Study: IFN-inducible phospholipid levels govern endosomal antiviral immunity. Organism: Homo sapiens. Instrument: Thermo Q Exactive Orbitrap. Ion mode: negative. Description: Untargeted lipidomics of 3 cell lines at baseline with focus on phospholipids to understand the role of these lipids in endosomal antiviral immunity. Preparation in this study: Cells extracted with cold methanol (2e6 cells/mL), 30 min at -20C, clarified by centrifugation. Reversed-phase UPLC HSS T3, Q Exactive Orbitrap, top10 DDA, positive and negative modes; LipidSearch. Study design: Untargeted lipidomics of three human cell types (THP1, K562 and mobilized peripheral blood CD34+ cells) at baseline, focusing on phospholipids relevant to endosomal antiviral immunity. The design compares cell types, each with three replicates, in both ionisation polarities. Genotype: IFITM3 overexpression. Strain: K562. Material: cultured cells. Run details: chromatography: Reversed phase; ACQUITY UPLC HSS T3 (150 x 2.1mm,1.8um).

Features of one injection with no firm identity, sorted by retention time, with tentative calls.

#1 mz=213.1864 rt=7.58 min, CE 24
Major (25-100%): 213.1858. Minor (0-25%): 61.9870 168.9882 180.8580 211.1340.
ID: Best ion formula, uncertain: C13H25O2-. A better scan would help confirm this.

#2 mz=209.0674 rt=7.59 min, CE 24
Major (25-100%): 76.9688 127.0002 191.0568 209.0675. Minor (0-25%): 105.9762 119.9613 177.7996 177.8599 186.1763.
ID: Likely inorganic or metal-containing ion. A better scan would help confirm this. Estimated probability 0.78.

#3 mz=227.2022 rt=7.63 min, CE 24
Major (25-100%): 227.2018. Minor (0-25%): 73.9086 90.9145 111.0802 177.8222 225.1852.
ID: Best ion formula, uncertain: C14H27O2-. A better scan would help confirm this.

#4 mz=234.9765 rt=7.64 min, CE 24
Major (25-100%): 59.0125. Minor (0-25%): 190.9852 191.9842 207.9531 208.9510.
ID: Candidate ion formulas, none certain: C3H9O8P2- (55% of fragment height).

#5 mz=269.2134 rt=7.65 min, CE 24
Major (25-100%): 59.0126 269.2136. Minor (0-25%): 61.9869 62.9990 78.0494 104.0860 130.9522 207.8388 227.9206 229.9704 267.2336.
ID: Candidate ion formulas, none certain: C16H29O3- (31% of fragment height). The spectrum may be mixed.

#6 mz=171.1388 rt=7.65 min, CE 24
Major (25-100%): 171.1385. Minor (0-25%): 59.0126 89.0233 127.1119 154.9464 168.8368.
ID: Best ion formula, uncertain: C10H19O2-. The spectrum may be mixed.

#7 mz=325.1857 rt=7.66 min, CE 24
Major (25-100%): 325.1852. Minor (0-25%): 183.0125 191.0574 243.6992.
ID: Best ion formula, uncertain: C18H29O3S-. A better scan would help confirm this.

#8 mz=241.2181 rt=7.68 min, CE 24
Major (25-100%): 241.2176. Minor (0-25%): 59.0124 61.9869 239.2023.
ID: Best ion formula, uncertain: C15H29O2-. A better scan would help confirm this.

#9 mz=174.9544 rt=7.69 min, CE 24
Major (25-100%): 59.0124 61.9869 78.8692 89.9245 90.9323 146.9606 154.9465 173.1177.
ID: Likely inorganic or metal-containing ion. Estimated probability 0.80.

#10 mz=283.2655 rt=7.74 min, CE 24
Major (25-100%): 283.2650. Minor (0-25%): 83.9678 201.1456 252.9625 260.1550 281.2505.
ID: C18H35O2-; most likely C18H36O2 as [M-H]-. No structure assigned.

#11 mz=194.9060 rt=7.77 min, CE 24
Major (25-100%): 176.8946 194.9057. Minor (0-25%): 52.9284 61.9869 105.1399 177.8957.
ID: Likely inorganic or metal-containing ion. Estimated probability 0.65.

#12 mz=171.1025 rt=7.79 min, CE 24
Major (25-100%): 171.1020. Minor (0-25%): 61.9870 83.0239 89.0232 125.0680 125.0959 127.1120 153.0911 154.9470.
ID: Best ion formula, uncertain: C9H15O3-. A better scan would help confirm this. Estimated probability 0.89. The spectrum may be mixed.
Assigned peaks: 89.0232 C3H5O3- (C6H10 lost); 125.0959 C8H13O- (CH2O2 lost); 127.1120 C8H15O- (CO2 lost); 153.0911 C9H13O2- (H2O lost); 171.1020 C9H15O3- (precursor)

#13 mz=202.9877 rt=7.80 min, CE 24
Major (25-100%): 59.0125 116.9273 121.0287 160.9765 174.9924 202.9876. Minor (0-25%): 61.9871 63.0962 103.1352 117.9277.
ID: Losses from the precursor: CO to 174.9924, C2H2O to 160.9765.

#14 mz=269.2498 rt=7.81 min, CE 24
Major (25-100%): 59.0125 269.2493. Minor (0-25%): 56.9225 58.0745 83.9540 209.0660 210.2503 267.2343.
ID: C17H33O2-; most likely C17H34O2 as [M-H]-. No structure assigned. The spectrum may be mixed.

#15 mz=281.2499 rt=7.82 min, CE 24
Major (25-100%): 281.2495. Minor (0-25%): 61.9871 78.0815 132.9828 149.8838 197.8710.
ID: Best ion formula, uncertain: C18H33O2-. A better scan would help confirm this.
